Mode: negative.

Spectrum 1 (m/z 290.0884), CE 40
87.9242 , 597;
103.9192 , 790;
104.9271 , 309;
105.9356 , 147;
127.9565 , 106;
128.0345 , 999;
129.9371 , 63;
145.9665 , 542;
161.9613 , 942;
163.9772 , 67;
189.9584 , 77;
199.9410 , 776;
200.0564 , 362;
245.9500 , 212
Best ion formula, uncertain: C11H16NO8-. Much of the strong signal is not assigned to this ion. The spectrum may be mixed. Elutes at 2.2 min.

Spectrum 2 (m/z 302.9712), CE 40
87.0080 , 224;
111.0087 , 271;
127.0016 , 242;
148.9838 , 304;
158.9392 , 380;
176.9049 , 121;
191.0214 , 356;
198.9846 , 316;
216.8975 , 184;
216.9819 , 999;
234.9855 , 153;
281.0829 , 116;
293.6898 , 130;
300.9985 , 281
Not annotated. The spectrum may be mixed. Elutes at 2.2 min.

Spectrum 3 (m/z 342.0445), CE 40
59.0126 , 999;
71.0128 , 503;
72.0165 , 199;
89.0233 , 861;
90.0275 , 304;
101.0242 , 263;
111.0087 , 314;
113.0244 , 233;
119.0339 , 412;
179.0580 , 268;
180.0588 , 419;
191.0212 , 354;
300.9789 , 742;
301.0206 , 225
No confident match or formula. The spectrum may be mixed. Elutes at 2.2 min.

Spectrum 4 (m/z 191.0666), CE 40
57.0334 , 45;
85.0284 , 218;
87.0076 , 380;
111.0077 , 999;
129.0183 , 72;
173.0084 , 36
Best ion formula, uncertain: C6H11N2O5-. Confidence 0.80. The spectrum may be mixed. Elutes at 2.2 min.
Assigned peaks: 129.0183 C5H5O4-; 111.0077 C5H3O3-; 87.0076 C3H3O3-; 85.0284 C4H5O2-; 57.0334 C3H5O-

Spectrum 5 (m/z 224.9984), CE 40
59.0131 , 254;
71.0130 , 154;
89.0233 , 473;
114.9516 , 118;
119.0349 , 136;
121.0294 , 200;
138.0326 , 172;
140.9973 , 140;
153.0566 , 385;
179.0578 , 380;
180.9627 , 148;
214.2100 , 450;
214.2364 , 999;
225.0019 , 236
No confident match or formula. The spectrum may be mixed. Elutes at 2.3 min.

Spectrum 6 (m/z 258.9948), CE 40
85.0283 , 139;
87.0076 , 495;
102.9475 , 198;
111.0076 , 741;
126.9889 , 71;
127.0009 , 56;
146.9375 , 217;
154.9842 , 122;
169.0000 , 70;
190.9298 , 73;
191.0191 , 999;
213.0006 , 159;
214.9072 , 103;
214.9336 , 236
No annotation. The spectrum may be mixed. Elutes at 2.2 min.

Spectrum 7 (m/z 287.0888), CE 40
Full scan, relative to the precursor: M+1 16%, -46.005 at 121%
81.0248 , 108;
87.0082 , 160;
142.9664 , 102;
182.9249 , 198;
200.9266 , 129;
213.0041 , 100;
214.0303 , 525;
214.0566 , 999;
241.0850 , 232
Best ion formula, uncertain: C11H15N2O7-. This scan alone may not settle the call. Much of the strong signal is not assigned to this ion. Elutes at 2.3 min.

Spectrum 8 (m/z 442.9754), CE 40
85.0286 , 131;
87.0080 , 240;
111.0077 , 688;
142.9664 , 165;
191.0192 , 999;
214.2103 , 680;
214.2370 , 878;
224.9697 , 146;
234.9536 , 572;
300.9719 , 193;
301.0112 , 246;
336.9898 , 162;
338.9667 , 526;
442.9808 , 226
Unassigned. The spectrum may be mixed. Elutes at 2.2 min.

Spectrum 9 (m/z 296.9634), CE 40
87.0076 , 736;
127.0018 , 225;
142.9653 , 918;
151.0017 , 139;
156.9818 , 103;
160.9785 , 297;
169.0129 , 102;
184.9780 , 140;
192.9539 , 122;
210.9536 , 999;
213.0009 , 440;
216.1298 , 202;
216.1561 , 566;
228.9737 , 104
Likely inorganic or metal-containing ion. Confidence 0.80. The spectrum may be mixed. Elutes at 2.3 min.

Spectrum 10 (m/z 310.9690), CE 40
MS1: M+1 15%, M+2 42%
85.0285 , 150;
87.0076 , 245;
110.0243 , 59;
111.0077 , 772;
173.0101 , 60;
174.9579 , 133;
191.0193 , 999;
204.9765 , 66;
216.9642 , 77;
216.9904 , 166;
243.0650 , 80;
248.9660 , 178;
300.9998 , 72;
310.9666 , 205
No confident match or formula. Elutes at 2.2 min.

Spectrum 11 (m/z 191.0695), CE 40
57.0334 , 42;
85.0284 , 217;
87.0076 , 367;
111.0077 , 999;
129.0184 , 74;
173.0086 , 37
Unassigned. The spectrum may be mixed. Elutes at 2.2 min.

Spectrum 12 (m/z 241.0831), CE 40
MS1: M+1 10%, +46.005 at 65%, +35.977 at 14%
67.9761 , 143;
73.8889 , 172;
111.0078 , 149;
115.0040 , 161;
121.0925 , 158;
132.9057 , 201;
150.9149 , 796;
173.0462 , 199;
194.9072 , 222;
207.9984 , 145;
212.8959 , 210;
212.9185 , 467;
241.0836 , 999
Likely inorganic or metal-containing ion. Confidence 0.80. Elutes at 2.2 min.

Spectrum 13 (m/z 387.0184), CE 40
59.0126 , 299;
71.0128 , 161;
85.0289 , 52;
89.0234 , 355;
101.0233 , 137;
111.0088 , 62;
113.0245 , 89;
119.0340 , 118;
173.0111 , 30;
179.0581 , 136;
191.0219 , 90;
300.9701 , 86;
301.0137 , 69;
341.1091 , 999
Unassigned. The spectrum may be mixed. Elutes at 2.2 min.

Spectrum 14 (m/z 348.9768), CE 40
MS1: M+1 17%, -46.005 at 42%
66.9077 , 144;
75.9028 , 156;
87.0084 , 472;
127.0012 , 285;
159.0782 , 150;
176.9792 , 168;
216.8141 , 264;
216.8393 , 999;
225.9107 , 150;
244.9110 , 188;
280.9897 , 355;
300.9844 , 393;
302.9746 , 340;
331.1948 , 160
Likely inorganic or metal-containing ion. Confidence 0.65. Elutes at 2.2 min.

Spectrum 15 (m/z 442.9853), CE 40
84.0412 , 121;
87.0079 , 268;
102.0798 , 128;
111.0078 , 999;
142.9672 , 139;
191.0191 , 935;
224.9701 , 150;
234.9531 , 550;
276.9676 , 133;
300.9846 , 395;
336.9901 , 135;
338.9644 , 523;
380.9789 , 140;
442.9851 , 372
Unknown. The spectrum may be mixed. Elutes at 2.2 min.

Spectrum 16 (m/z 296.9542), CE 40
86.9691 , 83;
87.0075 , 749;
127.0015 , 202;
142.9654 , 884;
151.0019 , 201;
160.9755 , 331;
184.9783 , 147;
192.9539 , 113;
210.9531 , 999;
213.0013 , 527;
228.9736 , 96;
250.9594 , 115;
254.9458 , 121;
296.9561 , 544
Likely inorganic or metal-containing ion. Confidence 0.80. The spectrum may be mixed. Elutes at 2.3 min.

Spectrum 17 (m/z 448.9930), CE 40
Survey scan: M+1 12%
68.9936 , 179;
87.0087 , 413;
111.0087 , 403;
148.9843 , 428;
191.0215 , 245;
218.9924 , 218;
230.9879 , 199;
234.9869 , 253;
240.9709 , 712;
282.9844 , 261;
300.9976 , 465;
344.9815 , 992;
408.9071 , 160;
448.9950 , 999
Likely inorganic or metal-containing ion. This scan alone may not settle the call. Confidence 0.78. Elutes at 2.2 min.

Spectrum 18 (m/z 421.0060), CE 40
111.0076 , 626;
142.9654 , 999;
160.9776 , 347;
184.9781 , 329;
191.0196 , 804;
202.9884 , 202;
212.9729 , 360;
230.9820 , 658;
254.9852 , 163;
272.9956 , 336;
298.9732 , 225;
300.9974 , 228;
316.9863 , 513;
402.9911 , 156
Unassigned. The spectrum may be mixed. Elutes at 2.2 min.

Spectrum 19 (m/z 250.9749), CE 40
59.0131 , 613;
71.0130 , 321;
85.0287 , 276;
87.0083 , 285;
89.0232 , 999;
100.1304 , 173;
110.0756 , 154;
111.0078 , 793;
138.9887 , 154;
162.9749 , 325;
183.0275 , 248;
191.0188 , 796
No annotation. The spectrum may be mixed. Elutes at 2.2 min.

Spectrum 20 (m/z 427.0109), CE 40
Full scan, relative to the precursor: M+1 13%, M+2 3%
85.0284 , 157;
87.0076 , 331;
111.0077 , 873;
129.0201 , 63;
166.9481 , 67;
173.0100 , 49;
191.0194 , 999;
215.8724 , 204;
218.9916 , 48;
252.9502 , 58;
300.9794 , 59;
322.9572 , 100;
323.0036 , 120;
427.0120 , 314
No annotation. Elutes at 2.2 min.

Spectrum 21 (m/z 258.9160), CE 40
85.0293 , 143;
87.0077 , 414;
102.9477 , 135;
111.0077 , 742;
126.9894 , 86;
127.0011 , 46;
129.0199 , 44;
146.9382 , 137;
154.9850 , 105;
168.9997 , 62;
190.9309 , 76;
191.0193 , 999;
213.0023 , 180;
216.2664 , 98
Likely inorganic or metal-containing ion. This scan alone may not settle the call. Confidence 0.78. The spectrum may be mixed. Elutes at 2.2 min.

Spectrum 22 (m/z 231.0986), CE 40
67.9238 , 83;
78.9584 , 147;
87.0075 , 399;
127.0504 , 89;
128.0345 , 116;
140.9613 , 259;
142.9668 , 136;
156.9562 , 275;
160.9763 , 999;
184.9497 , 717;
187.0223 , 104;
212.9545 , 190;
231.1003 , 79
No confident match or formula. The spectrum may be mixed. Elutes at 2.2 min.

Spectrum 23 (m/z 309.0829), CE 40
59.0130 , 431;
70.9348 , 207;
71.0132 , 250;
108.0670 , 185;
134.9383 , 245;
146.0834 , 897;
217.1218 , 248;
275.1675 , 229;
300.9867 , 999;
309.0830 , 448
Unknown. The spectrum may be mixed. Elutes at 2.2 min.

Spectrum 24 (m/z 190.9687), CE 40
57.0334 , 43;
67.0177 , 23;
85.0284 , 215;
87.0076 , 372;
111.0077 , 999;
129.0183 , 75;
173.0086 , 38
Unknown. The spectrum may be mixed. Elutes at 2.2 min.

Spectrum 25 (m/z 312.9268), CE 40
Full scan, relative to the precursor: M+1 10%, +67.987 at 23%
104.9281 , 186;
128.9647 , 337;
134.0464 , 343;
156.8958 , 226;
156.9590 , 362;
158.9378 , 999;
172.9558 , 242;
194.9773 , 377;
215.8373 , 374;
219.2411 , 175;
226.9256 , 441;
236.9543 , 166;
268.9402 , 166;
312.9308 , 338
Likely inorganic or metal-containing ion. Confidence 0.80. Elutes at 2.2 min.

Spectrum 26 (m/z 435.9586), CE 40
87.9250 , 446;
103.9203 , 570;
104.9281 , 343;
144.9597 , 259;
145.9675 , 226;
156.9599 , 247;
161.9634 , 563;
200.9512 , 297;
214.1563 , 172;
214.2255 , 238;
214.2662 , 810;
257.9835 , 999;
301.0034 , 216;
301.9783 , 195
Likely inorganic or metal-containing ion. Confidence 0.65. Elutes at 2.2 min.

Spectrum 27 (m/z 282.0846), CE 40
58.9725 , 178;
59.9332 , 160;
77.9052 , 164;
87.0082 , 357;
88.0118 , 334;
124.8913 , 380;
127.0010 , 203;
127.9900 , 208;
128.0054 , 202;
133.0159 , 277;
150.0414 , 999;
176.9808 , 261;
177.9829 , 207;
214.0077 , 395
Neutral losses: C5H8O4 to 150.0414. The spectrum may be mixed. Elutes at 2.3 min.

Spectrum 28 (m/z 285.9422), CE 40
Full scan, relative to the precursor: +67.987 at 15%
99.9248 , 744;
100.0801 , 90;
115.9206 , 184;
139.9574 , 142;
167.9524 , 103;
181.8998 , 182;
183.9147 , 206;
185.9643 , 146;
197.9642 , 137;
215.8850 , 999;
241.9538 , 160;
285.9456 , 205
Likely inorganic or metal-containing ion. Confidence 0.80. Elutes at 2.3 min.

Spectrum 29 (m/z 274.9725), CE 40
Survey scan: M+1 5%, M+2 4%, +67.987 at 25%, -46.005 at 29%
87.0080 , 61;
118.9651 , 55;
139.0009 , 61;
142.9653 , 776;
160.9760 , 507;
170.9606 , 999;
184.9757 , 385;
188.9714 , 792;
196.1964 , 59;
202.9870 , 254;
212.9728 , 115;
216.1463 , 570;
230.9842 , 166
Likely inorganic or metal-containing ion. Confidence 0.80. Elutes at 2.3 min.

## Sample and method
Organism or sample type: Triticum aestivum
Mass spectrometer: Thermo Q Exactive HF-X Orbitrap
This injection: strain: Zhengmai 7698; method: negative polarity, C18; extract: 80% methanol; material: grain; sample source: wheat grains; cultivar: ZM7698
Title: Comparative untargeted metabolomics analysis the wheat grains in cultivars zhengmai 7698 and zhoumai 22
